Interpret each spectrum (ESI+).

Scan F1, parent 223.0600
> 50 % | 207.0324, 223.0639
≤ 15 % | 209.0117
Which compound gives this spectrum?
Likely siloxane background ion. It comes off at 6.5 min.

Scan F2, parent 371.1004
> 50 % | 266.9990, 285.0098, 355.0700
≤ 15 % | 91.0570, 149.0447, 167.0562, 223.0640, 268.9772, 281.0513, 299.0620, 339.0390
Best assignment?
Likely siloxane background ion. This scan alone may not settle the call. It comes off at 6.4 min.

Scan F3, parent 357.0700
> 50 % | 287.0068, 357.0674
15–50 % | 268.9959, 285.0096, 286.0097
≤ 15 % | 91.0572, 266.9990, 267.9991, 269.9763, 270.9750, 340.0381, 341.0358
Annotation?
Ranked ion formulas (unconfirmed): C15H12F3N2O5+ 0.12. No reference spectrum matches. It comes off at 6.4 min.

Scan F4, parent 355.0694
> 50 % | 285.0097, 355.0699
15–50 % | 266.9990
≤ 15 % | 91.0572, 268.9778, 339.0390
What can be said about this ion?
Likely siloxane background ion. It comes off at 6.5 min.

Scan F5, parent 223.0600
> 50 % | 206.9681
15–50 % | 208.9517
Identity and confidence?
Likely siloxane background ion. This scan alone may not settle the call. It comes off at 6.5 min.

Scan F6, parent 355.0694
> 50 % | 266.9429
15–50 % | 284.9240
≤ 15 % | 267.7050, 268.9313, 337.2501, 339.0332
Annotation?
Likely siloxane background ion. This scan alone may not settle the call. It comes off at 6.3 min.

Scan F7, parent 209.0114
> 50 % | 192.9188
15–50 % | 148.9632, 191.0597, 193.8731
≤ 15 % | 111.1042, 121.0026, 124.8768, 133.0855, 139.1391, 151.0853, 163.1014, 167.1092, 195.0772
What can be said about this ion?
Likely inorganic or metal-containing ion. This scan alone may not settle the call. It comes off at 6.4 min.

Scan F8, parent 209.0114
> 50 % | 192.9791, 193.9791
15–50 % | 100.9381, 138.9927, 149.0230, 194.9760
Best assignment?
Likely inorganic or metal-containing ion. It comes off at 6.4 min.

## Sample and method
Mass spectrometer: LTQ Velos ETD
Run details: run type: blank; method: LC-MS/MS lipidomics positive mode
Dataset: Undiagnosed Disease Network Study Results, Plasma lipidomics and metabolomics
